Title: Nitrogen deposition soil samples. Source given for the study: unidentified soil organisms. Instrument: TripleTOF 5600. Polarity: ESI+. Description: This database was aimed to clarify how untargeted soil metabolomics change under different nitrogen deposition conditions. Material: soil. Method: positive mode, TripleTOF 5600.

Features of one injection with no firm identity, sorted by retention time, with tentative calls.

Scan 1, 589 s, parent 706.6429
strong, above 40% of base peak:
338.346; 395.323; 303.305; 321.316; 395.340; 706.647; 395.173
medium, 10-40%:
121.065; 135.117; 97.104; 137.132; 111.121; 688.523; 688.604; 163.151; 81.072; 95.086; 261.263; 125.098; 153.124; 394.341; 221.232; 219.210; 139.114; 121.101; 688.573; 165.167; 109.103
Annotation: Ion formula probably C48H84NO2+. A better scan would help confirm this.

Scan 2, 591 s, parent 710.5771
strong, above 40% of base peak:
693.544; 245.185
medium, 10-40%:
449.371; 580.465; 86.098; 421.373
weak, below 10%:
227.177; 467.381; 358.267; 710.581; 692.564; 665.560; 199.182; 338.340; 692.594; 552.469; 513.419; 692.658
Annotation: Ion formula probably C39H76N5O6+.
Annotated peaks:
- 86.098 = C5H12N+
- 199.182 = C11H23N2O+
- 227.177 = C12H23N2O2+
- 338.340 = C22H44NO+
- 421.373 = C21H49N4O4+
- 467.381 = C22H51N4O6+
- 513.419 = C30H57O6+
- 552.469 = C27H62N5O6+
- 580.465 = C33H62N3O5+
- 665.560 = C38H73N4O5+
- 692.564 = C39H74N5O5+
- 710.581 = C39H76N5O6+ (precursor)

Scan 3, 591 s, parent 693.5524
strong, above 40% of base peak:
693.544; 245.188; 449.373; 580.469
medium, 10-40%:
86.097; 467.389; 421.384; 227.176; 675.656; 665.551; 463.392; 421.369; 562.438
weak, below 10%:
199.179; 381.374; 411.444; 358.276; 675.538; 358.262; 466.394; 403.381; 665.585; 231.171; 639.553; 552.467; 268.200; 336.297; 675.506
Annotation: Fragments with one fitting formula: 86.097 C5H12N+. Ranked ion formulas (unconfirmed): C44H73N2O4+, score 0.34. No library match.

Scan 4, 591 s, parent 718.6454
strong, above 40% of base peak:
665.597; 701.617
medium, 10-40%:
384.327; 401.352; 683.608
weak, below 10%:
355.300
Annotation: Likely formula C44H80N2O4 ([M+NH4]+, ion C44H84N3O4+).
Annotated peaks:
- 355.300 = C25H39O+
- 384.327 = C26H42NO+
- 401.352 = C26H45N2O+
- 665.597 = C44H77N2O2+
- 683.608 = C44H79N2O3+
- 701.617 = C44H81N2O4+
Candidates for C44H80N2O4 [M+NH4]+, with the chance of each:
- CCCCCCC(O)CCCCCCCCCCC(=O)NCc1cccc(CNC(=O)CCCCCCCCCCC(O)CCCCCC)c1 0.30
- CCCCCCC(O)CCCCCCCCCCC(=O)NCc1ccc(CNC(=O)CCCCCCCCCCC(O)CCCCCC)cc1 0.08
- something else 0.62

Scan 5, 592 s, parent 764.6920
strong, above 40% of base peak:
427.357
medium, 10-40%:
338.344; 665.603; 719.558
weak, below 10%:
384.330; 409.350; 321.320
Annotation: A weak lead: Cer 51:6;O3, C51H91NO4, [M+H-H2O]+.
Annotated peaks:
- 338.344 = C22H44NO+
- 384.330 = C26H42NO+
- 409.350 = C29H45O+
- 427.357 = C29H47O2+
- 665.603 = C49H77+

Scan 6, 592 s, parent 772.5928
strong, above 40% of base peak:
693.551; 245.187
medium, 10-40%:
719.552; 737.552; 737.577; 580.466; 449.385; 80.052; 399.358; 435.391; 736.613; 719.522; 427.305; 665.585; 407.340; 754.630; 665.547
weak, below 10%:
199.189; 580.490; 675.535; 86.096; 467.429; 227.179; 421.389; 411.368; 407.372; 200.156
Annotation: Mass differences fit HCl to 736.613. Fragments with one fitting formula: 86.096 C5H12N+. Formula: undetermined. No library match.

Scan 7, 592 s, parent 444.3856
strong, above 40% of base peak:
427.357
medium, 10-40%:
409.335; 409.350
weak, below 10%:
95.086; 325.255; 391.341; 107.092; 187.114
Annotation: Ion formula probably C29H50NO2+.
Annotated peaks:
- 95.086 = C7H11+
- 187.114 = C13H15O+
- 409.350 = C29H45O+
- 427.357 = C29H47O2+

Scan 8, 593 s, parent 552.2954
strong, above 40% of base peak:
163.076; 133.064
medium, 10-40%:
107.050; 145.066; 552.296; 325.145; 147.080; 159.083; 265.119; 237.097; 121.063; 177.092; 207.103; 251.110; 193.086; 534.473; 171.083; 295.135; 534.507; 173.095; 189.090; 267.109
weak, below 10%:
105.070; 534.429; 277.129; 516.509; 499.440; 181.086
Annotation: Ion formula probably C32H42NO7+.
Annotated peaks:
- 105.070 = C8H9+
- 107.050 = C7H7O+
- 133.064 = C9H9O+
- 145.066 = C10H9O+
- 147.080 = C10H11O+
- 163.076 = C10H11O2+
- 177.092 = C11H13O2+
- 181.086 = C10H13O3+
- 189.090 = C12H13O2+
- 193.086 = C11H13O3+
- 207.103 = C12H15O3+
- 237.097 = C9H17O7+
- 277.129 = C12H21O7+
- 295.135 = C19H19O3+
- 325.145 = C20H21O4+
- 552.296 = C32H42NO7+ (precursor)

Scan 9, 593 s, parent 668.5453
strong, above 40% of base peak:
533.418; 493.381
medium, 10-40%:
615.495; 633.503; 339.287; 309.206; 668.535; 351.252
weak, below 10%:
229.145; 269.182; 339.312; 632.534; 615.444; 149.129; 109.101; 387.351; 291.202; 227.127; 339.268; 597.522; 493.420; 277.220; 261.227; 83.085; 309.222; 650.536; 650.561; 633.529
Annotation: Ion formula probably C39H74NO7+. This ion alone may not settle the call.

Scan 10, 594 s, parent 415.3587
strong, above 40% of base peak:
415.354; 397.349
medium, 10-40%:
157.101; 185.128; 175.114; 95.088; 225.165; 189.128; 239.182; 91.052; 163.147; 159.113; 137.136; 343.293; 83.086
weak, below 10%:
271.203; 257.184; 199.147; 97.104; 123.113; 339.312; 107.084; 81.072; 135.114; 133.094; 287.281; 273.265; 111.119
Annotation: Mass differences fit H2O to 397.349. Fragments with one fitting formula: 111.119 C8H15+, 83.086 C6H11+. Formula: undetermined. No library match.

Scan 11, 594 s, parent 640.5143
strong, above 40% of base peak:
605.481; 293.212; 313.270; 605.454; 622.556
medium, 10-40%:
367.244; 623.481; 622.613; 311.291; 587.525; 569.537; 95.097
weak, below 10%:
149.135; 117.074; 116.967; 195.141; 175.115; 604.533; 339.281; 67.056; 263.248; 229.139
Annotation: Ion formula probably C37H70NO7+.

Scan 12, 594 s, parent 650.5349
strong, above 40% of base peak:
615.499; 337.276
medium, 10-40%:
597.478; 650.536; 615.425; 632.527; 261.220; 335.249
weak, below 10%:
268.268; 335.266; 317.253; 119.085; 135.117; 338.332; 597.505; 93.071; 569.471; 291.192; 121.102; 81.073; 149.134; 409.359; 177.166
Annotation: Likely formula C39H68O6 ([M+NH4]+, ion C39H72NO6+). Likely class: Glycerolipids.
Annotated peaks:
- 93.071 = C7H9+
- 119.085 = C9H11+
- 121.102 = C9H13+
- 135.117 = C10H15+
- 149.134 = C11H17+
- 177.166 = C13H21+
- 261.220 = C18H29O+
- 337.276 = C21H37O3+
- 597.505 = C36H69O6+
- 615.499 = C39H67O5+
- 632.527 = C39H70NO5+
- 650.536 = C39H72NO6+ (precursor)

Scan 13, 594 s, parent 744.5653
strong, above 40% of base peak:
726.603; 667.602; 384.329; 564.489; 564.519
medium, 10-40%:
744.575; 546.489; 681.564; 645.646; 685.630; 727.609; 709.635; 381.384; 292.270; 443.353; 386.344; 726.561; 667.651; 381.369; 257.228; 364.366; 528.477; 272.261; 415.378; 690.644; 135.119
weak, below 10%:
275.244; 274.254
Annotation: Ion formula probably C41H78NO10+. A better scan would help confirm this.

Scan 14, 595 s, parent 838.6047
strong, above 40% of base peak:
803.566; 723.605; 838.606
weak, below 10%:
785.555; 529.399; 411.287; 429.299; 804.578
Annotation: Ion formula probably C47H84NO11+. A better scan would help confirm this.
Annotated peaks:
- 411.287 = C27H39O3+
- 429.299 = C27H41O4+
- 785.555 = C47H77O9+
- 803.566 = C47H79O10+
- 838.606 = C47H84NO11+ (precursor)

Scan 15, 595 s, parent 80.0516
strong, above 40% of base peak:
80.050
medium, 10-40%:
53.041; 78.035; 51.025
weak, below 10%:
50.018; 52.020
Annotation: Composition C5H6N+; not identified further.
